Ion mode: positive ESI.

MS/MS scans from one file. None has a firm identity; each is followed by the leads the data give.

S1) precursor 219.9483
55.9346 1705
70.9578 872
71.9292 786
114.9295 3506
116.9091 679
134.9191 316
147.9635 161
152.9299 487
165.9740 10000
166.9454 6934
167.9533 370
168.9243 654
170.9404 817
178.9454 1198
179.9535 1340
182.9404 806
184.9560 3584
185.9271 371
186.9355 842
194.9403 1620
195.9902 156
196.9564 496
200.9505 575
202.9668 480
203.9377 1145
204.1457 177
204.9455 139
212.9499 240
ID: Reads as inorganic or metal-containing ion.

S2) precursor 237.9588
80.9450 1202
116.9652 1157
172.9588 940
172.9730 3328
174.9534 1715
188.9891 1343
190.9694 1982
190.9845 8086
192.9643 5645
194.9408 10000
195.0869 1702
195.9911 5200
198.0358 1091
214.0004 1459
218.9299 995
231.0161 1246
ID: Reads as inorganic or metal-containing ion.

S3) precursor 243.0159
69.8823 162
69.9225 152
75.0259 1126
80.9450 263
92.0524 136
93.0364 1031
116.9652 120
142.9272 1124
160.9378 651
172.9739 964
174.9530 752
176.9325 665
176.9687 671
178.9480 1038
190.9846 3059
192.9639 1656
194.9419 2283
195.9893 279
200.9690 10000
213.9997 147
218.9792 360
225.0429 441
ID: Reads as inorganic or metal-containing ion.

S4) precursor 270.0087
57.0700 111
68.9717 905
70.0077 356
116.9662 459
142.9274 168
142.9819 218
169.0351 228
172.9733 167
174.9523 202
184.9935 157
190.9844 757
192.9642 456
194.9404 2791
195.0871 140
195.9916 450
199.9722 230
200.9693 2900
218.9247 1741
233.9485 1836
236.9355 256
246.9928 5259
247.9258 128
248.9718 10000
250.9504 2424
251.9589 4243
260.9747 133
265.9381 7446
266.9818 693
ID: Reads as inorganic or metal-containing ion.

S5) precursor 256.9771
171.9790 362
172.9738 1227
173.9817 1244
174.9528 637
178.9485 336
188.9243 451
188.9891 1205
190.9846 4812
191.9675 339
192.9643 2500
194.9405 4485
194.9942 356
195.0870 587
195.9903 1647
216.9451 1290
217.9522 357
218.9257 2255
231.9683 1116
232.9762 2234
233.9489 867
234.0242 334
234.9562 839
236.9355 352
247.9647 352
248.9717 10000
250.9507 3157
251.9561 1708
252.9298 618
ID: Reads as inorganic or metal-containing ion.

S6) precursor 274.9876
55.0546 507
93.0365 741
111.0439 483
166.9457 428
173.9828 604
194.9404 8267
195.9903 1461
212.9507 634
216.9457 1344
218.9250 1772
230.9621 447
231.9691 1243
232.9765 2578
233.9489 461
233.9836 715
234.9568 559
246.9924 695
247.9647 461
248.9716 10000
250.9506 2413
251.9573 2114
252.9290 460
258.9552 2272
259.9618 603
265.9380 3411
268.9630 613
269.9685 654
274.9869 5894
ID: Reads as inorganic or metal-containing ion.

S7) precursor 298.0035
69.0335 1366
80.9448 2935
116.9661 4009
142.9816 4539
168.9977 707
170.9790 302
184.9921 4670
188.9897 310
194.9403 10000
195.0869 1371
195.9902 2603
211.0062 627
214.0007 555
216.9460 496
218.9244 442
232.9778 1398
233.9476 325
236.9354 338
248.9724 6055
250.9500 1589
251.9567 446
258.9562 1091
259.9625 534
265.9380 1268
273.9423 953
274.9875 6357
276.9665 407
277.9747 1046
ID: Reads as inorganic or metal-containing ion.

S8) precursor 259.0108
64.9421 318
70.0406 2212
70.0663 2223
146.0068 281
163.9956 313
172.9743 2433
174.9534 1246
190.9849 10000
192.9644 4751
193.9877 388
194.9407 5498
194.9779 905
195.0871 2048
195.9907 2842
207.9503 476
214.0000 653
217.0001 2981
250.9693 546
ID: Reads as inorganic or metal-containing ion.

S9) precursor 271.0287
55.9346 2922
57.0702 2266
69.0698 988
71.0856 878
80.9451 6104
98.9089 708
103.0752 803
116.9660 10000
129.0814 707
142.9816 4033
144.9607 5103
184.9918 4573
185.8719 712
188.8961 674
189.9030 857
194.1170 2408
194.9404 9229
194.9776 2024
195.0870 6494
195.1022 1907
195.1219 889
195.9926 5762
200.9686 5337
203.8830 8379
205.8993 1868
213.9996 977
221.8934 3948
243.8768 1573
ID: Reads as inorganic or metal-containing ion.

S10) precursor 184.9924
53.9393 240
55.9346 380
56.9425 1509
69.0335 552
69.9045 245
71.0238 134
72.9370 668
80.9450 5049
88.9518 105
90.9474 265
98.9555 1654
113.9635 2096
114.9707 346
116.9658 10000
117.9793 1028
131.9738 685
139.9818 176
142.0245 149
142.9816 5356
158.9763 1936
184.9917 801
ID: Reads as inorganic or metal-containing ion.

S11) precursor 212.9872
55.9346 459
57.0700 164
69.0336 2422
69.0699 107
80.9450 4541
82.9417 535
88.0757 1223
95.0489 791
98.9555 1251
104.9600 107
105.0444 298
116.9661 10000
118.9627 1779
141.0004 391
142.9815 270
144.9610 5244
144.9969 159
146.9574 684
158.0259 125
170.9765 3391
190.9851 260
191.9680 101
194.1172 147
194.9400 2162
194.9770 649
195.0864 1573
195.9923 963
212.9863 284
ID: Reads as inorganic or metal-containing ion.

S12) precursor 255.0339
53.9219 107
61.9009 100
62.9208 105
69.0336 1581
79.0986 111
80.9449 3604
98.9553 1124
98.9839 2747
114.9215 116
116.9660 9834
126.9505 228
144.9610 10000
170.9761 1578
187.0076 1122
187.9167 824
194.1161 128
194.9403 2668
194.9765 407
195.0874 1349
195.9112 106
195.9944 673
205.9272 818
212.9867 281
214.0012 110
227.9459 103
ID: Reads as inorganic or metal-containing ion.

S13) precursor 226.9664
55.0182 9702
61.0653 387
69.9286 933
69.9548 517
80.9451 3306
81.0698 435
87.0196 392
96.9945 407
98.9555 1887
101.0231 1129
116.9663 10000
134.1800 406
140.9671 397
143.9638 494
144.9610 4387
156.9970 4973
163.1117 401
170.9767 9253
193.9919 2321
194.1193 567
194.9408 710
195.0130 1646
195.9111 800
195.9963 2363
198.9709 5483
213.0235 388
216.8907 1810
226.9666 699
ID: Reads as inorganic or metal-containing ion.

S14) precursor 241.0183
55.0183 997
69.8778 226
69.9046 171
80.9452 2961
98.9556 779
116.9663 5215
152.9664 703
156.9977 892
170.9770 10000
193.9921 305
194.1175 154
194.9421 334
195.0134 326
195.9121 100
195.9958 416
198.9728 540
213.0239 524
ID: Reads as inorganic or metal-containing ion.

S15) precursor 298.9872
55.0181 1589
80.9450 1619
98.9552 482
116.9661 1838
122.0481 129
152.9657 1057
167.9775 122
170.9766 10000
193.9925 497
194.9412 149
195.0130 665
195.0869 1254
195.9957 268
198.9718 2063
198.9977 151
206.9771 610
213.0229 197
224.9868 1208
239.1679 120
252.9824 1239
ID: Reads as inorganic or metal-containing ion.

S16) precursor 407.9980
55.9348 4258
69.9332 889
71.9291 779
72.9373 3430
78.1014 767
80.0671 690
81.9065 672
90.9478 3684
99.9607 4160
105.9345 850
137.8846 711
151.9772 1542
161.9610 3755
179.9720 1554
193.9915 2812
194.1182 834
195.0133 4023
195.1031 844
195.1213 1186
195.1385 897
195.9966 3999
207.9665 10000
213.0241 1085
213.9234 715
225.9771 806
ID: Reads as inorganic or metal-containing ion.

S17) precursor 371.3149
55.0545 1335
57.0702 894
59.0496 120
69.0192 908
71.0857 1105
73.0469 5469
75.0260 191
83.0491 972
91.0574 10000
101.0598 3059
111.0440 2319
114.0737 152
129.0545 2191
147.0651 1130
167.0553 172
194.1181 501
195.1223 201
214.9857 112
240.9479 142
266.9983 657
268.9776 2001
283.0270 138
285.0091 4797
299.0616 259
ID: The ion is C22H43O4+. Much of the strong signal is not assigned to this ion.

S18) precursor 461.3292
55.0181 1957 [C3H3O+]
57.0702 3633 [C4H9+]
58.9953 1683 [C2H3S+]
62.9900 168
68.9471 2712
68.9607 3206
71.0854 2991 [C5H11+]
73.0284 3618 [C3H5O2+]
74.9543 151
77.0055 2498 [C2H5OS+]
81.9206 156
85.1013 2061 [C6H13+]
86.9899 468 [C3H3OS+]
87.0442 1934 [C4H7O2+]
91.0213 206
105.0004 7573 [C3H5O2S+]
119.0161 10000 [C4H7O2S+]
167.9955 136
194.1173 1450
195.0714 499
195.1045 431 [C8H19O3S+]
195.1215 548
244.0368 159
330.2098 164
389.2950 162
393.8470 335
415.9364 138
449.4898 130
ID: Ion C25H49O5S+, likely [M+H]+ of C25H48O5S; structure open.
Possible structures for C25H48O5S [M+H]+ (probability): 0.19 CCCCCCCCCCCCCCCCCCOC(=O)CCS(=O)CCC(=O)OC (in silico); 0.81 other

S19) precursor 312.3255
54.0213 219
55.0545 259 [C4H7+]
57.0702 2106 [C4H9+]
69.0701 351 [C5H9+]
71.0856 718 [C5H11+]
74.0600 799 [C3H8NO+]
83.0854 262 [C6H11+]
88.0757 2749 [C4H10NO+]
102.0910 1075 [C5H12NO+]
194.1172 482
195.1226 826
195.1741 209
231.2347 193
312.3258 10000 [C20H42NO+ (precursor)]
ID: [M+H]+ of C20H41NO; a weak lead is Icosanamide, CCCCCCCCCCCCCCCCCCCC(N)=O or something close to it. Class: Fatty Acyls.
Possible structures for C20H41NO [M+H]+ (probability): 0.35 Icosanamide, CCCCCCCCCCCCCCCCCCCC(N)=O; 0.65 other
